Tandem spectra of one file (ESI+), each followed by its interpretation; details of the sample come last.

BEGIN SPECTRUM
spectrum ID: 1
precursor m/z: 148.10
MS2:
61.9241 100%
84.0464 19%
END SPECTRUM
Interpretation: Reads as inorganic or metal-containing ion. A better scan would help confirm this. (p = 0.78). Observed at 345 s.

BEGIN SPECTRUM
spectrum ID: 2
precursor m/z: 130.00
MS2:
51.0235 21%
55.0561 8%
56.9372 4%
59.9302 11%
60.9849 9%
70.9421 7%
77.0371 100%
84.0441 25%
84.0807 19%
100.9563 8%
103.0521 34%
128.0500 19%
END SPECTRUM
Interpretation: Reads as inorganic or metal-containing ion. A better scan would help confirm this. (p = 0.78). Observed at 349 s.

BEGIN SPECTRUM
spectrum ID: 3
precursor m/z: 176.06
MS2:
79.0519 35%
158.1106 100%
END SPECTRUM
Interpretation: Reads as inorganic or metal-containing ion. A better scan would help confirm this. (p = 0.78). Observed at 350 s.

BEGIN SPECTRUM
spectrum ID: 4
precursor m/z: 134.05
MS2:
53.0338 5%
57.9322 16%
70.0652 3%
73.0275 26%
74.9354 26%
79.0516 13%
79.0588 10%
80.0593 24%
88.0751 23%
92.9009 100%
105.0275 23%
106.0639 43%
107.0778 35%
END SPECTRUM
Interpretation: Reads as inorganic or metal-containing ion. A better scan would help confirm this. (p = 0.78). Observed at 350 s.

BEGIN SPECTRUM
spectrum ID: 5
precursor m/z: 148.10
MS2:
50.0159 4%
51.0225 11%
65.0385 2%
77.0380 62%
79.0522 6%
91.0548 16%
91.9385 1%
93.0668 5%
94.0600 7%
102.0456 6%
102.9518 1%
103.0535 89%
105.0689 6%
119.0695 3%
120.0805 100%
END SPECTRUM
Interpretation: Reads as inorganic or metal-containing ion. A better scan would help confirm this. (p = 0.78). Observed at 353 s.

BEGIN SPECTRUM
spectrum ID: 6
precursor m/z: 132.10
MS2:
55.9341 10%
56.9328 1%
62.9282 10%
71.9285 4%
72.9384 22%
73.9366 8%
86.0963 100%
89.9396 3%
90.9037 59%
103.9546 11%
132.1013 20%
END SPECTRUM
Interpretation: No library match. No confident formula. By mass alone: 86.0963 C5H12N+. Observed at 353 s.

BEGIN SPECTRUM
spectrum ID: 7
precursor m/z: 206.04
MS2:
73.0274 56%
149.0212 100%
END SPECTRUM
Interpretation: Reads as siloxane background ion. A better scan would help confirm this. (p = 0.93). Observed at 355 s.

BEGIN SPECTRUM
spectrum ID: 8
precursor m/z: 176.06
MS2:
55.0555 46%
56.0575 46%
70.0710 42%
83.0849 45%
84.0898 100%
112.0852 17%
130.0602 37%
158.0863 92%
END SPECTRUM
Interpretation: Reads as inorganic or metal-containing ion. A better scan would help confirm this. (p = 0.78). Observed at 360 s.

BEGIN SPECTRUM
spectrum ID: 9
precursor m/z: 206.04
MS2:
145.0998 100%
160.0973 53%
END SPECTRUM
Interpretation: Reads as siloxane background ion. A better scan would help confirm this. (p = 0.93). Observed at 361 s.

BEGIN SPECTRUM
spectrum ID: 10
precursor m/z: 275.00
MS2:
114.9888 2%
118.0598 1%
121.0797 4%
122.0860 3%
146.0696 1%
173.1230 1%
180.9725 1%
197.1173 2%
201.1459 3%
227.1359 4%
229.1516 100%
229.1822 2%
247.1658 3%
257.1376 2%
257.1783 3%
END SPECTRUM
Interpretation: Reads as inorganic or metal-containing ion. A better scan would help confirm this. (p = 0.78). Observed at 362 s.

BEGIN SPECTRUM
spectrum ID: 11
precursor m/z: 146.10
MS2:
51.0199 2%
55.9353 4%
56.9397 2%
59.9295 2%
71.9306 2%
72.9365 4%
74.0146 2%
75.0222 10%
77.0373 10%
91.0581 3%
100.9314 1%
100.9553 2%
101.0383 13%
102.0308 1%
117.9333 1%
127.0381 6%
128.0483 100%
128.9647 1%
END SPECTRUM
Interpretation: Reads as inorganic or metal-containing ion. A better scan would help confirm this. (p = 0.78). Observed at 364 s.

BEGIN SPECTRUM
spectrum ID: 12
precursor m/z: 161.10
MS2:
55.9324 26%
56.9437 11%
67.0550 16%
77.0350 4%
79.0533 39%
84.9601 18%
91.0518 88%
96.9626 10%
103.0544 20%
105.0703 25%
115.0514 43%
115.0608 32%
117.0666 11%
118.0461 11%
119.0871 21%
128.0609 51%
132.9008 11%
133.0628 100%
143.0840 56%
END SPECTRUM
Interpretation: Reads as inorganic or metal-containing ion. A better scan would help confirm this. (p = 0.78). Observed at 364 s.

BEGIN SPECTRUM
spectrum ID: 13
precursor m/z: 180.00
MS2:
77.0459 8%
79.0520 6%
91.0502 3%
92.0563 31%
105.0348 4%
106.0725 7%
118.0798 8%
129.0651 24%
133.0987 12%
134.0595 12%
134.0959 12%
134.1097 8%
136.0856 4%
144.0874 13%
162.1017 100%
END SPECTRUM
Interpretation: Reads as inorganic or metal-containing ion. A better scan would help confirm this. (p = 0.78). Observed at 365 s.

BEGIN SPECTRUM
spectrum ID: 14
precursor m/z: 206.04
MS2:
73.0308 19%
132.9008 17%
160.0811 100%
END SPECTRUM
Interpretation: Reads as siloxane background ion. A better scan would help confirm this. (p = 0.93). Observed at 366 s.

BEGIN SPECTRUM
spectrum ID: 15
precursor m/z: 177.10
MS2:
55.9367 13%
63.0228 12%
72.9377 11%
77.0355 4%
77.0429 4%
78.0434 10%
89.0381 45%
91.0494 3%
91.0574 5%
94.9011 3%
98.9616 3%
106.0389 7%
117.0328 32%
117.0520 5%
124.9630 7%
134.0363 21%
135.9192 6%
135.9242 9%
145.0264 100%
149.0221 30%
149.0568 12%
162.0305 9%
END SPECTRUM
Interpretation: Reads as inorganic or metal-containing ion. A better scan would help confirm this. (p = 0.78). Observed at 367 s.

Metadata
Species: Mus musculus
Instrument: ABI Sciex 5600 TripleTOF
Study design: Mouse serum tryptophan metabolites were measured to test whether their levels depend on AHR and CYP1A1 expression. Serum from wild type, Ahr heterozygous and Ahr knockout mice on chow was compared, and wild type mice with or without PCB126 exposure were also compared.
Genotype: wild type
Treatment: none (chow diet)
Material: serum
Sample: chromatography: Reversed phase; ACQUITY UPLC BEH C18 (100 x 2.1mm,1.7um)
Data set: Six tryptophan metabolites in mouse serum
